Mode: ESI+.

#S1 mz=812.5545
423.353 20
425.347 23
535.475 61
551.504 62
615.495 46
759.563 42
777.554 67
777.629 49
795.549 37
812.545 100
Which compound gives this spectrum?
No annotation. Elutes at 581 s.

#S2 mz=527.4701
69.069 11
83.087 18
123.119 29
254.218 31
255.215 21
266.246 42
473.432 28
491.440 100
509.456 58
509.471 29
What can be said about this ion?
Best ion formula, uncertain: C32H63O5+. This scan alone may not settle the call. Elutes at 582 s.

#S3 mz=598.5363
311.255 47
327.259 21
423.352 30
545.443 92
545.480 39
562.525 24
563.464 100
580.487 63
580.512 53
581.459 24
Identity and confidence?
No confident match or formula. Elutes at 584 s.

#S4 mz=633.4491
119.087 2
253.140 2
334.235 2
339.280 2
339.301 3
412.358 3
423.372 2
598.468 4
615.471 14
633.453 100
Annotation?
Best ion formula, uncertain: C34H66O8P+. Another ion of the same compound would help confirm this. Elutes at 584 s.

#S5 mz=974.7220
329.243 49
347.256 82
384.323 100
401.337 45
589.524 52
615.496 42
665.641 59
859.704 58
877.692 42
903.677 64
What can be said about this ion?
Unknown. Elutes at 584 s.

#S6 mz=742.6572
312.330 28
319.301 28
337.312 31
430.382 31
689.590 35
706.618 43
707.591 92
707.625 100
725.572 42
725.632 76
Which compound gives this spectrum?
Precursor loses NH3 to 725.632, H2O + NH3 to 707.625. Elutes at 591 s.

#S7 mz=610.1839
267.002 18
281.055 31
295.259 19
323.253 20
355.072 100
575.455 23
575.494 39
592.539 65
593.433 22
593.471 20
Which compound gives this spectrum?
Not annotated. Elutes at 592 s.

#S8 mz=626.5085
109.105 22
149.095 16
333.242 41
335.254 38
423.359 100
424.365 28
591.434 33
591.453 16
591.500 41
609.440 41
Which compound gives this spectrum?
No confident match or formula. Elutes at 592 s.

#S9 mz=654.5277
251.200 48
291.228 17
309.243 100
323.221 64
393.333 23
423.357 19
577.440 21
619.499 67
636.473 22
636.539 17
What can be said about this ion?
No confident match or formula. Elutes at 594 s.

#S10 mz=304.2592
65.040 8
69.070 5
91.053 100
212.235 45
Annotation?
Best ion formula, uncertain: C18H35NNaO+. Another ion of the same compound would help confirm this. Elutes at 604 s.
Assigned peaks: 65.040 C5H5+; 69.070 C5H9+

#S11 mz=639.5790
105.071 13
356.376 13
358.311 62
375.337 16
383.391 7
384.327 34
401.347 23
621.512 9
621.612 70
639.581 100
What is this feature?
Best ion formula, uncertain: C42H75N2O2+. Another ion of the same compound would help confirm this. Elutes at 604 s.
Assigned peaks: 105.071 C8H9+; 358.311 C24H40NO+; 375.337 C24H43N2O+; 383.391 C25H51O2+; 384.327 C26H42NO+; 639.581 C42H75N2O2+ precursor

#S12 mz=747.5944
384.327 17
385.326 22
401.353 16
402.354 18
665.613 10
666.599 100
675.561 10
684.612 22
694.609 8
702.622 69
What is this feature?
Formula candidates: C41H84N2O7P+ (88% of fragment height). Elutes at 606 s.

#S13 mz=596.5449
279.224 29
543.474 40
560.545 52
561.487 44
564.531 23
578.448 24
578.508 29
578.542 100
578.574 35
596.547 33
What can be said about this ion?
Unassigned. Elutes at 606 s.

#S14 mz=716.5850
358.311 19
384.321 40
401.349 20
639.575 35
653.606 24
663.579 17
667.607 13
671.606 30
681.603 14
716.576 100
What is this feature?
Best ion formula, uncertain: C42H79NNaO6+. Another ion of the same compound would help confirm this. Elutes at 616 s.
Assigned peaks: 384.321 C24H43NNaO+; 639.575 C41H76NaO3+ (loss of CH3NO3); 716.576 C42H79NNaO6+ precursor

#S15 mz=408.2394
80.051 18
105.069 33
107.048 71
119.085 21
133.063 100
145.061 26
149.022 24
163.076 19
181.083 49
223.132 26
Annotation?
C22H34NO6+; most likely C22H30O6 as [M+NH4]+. No structure assigned. Elutes at 617 s.
Assigned peaks: 105.069 C8H9+; 107.048 C7H7O+; 119.085 C9H11+; 163.076 C10H11O2+; 223.132 C13H19O3+

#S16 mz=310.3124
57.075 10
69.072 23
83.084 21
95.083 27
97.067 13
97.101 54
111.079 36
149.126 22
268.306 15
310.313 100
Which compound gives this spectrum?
Best ion formula, uncertain: C20H40NO+. Elutes at 617 s.

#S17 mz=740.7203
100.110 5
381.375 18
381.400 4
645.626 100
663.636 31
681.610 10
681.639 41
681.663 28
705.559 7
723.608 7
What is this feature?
Formula candidates: C46H94NO5+ (70% of fragment height). Elutes at 618 s.

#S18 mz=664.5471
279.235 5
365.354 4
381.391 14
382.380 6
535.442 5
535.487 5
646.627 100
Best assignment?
Best ion formula, uncertain: C38H75NNaO6+. Another ion of the same compound would help confirm this. Some main peaks are unassigned, so the spectrum may be mixed. Elutes at 619 s.

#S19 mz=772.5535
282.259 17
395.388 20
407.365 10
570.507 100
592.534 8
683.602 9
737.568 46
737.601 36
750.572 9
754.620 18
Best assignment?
Tentatively the lipid HexCer 34:0;O5 (C40H79NO11, [M+Na]+). Another ion of the same compound would help confirm this. Elutes at 620 s.
Assigned peaks: 395.388 C26H51O2+; 570.507 C34H68NO5+

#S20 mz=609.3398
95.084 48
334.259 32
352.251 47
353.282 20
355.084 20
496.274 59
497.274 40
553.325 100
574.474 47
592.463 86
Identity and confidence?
Ion formula C34H50NaO8+; adduct and structure open. Another ion of the same compound would help confirm this. Elutes at 622 s.

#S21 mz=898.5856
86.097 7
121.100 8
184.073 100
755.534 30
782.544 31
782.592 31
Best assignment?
Best ion formula, uncertain: C48H85NO12P+. Elutes at 624 s.
Assigned peaks: 86.097 C5H12N+; 184.073 C5H15NO4P+

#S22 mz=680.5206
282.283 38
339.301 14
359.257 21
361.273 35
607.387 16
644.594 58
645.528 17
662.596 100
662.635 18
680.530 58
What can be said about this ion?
Best ion formula, uncertain: C43H70NO5+. This scan alone may not settle the call. Elutes at 624 s.

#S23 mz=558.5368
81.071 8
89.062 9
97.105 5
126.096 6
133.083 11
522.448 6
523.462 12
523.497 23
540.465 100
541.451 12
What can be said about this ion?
Precursor loses H2O + NH3 to 523.497. Low-mass fragments fit 81.071 C6H9+. Elutes at 625 s.

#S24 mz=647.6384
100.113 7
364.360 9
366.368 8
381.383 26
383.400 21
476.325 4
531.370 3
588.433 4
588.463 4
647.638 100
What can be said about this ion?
Formula candidates: C42H83N2O2+ (44% of fragment height). Low-mass fragments fit 100.113 C6H14N+. Elutes at 629 s.

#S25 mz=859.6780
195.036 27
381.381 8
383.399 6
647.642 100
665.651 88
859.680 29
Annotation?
Best ion formula, uncertain: C58H92KO2+. Another ion of the same compound would help confirm this. Elutes at 630 s.

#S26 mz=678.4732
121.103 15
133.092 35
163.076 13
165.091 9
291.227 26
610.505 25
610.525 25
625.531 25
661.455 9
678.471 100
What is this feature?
Low-mass fragments fit 121.103 C9H13+. Elutes at 632 s.

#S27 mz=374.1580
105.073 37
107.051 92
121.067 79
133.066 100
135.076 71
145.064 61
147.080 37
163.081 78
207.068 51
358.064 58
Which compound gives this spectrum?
Best ion formula, uncertain: C20H24NO6+. Elutes at 633 s.

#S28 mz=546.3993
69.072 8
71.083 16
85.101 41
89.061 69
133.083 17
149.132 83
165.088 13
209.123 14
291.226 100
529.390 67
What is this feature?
Low-mass fragments fit 89.061 C4H9O2+, 85.101 C6H13+. Commonly read as 89.061 (polyethylene glycol unit), though other structures fit. Elutes at 642 s.

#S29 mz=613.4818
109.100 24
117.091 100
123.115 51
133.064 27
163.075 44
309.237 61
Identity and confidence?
Best ion formula, uncertain: C39H65O5+. Elutes at 645 s.
Assigned peaks: 109.100 C8H13+; 117.091 C6H13O2+; 133.064 C9H9O+; 163.075 C10H11O2+

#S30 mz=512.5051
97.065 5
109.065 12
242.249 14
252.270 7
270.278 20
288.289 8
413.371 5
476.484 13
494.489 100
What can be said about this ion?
Ion formula C32H66NO3+; adduct and structure open. Elutes at 647 s.

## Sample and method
Source given for the study: unidentified soil organisms
Mass spectrometer: TripleTOF 5600
Run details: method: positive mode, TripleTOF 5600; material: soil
Dataset: Nitrogen deposition soil samples
Accession: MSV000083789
